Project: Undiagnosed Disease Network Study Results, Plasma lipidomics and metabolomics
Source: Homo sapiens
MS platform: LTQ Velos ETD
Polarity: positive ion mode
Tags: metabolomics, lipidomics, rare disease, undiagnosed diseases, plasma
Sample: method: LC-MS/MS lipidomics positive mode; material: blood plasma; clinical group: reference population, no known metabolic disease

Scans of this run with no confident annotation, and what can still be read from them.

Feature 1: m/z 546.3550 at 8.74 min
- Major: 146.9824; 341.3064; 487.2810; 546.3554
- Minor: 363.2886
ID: Likely the lipid LPC 18:0 (C26H54NO7P, [M+Na]+).
Peak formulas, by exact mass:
- 546.3554 C26H54NNaO7P+ precursor
- 487.2810 C23H45NaO7P+ (C3H9N lost)
- 341.3064 C21H41O3+
- 146.9824 C2H5NaO4P+

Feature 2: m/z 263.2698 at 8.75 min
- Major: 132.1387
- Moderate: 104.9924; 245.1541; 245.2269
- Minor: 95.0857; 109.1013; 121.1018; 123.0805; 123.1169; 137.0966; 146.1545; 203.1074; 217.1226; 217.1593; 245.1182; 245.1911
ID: Best ion formula, uncertain: C14H35N2O2+.
Peak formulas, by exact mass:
- 132.1387 C7H18NO+

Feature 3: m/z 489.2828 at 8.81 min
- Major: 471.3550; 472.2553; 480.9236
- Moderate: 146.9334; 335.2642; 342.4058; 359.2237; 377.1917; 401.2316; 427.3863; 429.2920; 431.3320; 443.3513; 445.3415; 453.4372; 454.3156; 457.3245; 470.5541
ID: Best ion formula, uncertain: C26H42NaO7+. A better scan would help confirm this. Much of the strong signal is not assigned to this ion.

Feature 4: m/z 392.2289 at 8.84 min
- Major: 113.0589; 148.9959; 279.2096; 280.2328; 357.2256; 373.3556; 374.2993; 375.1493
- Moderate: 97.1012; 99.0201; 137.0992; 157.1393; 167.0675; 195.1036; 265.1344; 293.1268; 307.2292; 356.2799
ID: Best ion formula, uncertain: C18H34NO8+. A better scan would help confirm this. Much of the strong signal is not assigned to this ion.

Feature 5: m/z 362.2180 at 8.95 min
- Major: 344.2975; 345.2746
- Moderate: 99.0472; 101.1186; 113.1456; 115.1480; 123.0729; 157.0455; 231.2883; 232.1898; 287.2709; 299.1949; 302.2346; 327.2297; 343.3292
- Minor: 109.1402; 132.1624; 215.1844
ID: Composition C17H32NO7+; not identified further. A better scan would help confirm this. Much of the strong signal is not assigned to this ion.

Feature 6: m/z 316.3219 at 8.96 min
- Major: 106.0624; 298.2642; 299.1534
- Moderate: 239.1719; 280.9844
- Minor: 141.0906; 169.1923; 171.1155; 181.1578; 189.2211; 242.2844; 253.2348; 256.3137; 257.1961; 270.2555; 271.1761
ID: Best ion formula, uncertain: C19H42NO2+.

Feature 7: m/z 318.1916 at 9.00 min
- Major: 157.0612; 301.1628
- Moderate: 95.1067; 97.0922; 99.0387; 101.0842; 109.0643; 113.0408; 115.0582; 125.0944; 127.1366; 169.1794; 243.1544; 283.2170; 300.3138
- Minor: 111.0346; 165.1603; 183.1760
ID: Composition C15H28NO6+; not identified further. A better scan would help confirm this.

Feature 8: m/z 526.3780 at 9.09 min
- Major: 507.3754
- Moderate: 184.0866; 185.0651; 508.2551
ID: Composition C26H55NO7P+; not identified further. The selected precursor is its M+2 isotope peak.

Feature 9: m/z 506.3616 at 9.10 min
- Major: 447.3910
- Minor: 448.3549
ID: Composition C26H53NO6P+; not identified further. A better scan would help confirm this.

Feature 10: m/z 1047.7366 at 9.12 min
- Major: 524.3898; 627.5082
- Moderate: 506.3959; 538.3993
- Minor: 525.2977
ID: Composition C52H109N2O14P2+; not identified further. A better scan would help confirm this. Much of the strong signal is not assigned to this ion.

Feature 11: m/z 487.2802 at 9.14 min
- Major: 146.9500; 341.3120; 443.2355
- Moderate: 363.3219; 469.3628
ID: Best ion formula, uncertain: C23H45NaO7P+. A better scan would help confirm this.

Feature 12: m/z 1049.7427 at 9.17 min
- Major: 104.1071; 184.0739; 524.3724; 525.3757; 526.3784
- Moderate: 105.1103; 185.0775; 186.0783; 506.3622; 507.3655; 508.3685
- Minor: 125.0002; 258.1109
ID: Composition C52H109N2O14P2+; not identified further. The selected precursor is its M+2 isotope peak.

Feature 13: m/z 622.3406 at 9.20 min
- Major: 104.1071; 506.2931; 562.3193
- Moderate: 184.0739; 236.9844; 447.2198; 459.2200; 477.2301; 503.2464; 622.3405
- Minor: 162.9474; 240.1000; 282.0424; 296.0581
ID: Losses from the precursor: C2H4O2 to 562.3193. Small ions: 104.1071 C5H14NO+. Commonly read as 104.1071 (choline), though other structures fit.

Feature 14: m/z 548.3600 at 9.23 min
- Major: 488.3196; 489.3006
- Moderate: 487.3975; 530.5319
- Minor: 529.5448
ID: Best ion formula, uncertain: C26H54NNaO7P+. The selected precursor is its M+2 isotope peak.

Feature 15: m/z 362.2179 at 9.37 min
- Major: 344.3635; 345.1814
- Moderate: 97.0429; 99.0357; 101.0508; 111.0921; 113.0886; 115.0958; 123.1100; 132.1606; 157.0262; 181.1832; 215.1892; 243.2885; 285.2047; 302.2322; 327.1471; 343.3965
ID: Composition C17H32NO7+; not identified further. A better scan would help confirm this.

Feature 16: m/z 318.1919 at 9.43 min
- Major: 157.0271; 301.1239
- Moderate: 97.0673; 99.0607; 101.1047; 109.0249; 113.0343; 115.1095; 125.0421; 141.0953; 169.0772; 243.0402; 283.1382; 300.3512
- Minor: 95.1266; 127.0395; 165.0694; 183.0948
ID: Best ion formula, uncertain: C15H28NO6+. A better scan would help confirm this. Much of the strong signal is not assigned to this ion.

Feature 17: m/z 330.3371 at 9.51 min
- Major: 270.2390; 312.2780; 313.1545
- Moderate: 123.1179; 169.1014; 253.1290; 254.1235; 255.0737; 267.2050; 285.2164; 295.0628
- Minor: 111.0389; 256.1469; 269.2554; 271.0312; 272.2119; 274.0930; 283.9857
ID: Best ion formula, uncertain: C20H44NO2+. Much of the strong signal is not assigned to this ion.

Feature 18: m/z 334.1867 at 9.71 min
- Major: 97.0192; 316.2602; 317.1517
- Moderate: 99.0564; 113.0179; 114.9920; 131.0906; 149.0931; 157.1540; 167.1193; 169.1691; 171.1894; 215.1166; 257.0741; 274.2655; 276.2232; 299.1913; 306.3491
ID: Composition C15H28NO7+; not identified further. A better scan would help confirm this. Much of the strong signal is not assigned to this ion.

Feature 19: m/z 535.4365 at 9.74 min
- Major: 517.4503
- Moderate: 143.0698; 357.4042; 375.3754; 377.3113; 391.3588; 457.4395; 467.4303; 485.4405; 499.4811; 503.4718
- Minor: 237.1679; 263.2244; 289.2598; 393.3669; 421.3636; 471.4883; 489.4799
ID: Best ion formula, uncertain: C33H59O5+. A better scan would help confirm this. Much of the strong signal is not assigned to this ion.

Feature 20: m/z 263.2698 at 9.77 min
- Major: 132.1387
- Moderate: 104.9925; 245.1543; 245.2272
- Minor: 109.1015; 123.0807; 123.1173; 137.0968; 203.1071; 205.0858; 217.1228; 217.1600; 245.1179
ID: Best ion formula, uncertain: C14H35N2O2+.
Peak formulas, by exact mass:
- 132.1387 C7H18NO+

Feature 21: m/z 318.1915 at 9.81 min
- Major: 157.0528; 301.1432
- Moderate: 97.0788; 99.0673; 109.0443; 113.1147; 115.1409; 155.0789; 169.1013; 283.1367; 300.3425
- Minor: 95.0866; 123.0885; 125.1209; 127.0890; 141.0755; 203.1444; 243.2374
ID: Composition C15H28NO6+; not identified further. A better scan would help confirm this. Much of the strong signal is not assigned to this ion.

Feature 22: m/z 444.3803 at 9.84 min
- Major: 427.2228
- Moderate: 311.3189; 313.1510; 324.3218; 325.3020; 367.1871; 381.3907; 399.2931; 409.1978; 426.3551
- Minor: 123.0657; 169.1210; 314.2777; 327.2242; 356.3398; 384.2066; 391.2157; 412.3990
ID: Likely siloxane background ion. A better scan would help confirm this.

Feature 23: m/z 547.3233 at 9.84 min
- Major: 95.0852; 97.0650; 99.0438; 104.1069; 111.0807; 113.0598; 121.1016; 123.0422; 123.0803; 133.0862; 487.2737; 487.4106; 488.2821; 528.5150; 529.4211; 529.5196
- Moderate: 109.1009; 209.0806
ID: Small ions: 133.0862 C6H13O3+, 121.1016 C9H13+, 113.0598 C6H9O2+, 111.0807 C7H11O+, 109.1009 C8H13+, 104.1069 C5H14NO+, 97.0650 C6H9O+, 95.0852 C7H11+. Commonly read as 133.0862 (polyethylene glycol unit), 104.1069 (choline), though other structures fit.

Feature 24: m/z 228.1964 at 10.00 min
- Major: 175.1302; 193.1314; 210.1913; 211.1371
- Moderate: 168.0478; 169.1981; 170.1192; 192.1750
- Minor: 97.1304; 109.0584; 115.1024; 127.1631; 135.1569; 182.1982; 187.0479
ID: Best ion formula, uncertain: C13H26NO2+. A better scan would help confirm this. Much of the strong signal is not assigned to this ion.

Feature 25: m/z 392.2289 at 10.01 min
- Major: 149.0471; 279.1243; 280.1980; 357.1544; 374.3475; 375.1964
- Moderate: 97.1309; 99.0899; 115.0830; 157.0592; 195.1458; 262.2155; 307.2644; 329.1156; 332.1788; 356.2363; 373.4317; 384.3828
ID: Not annotated.
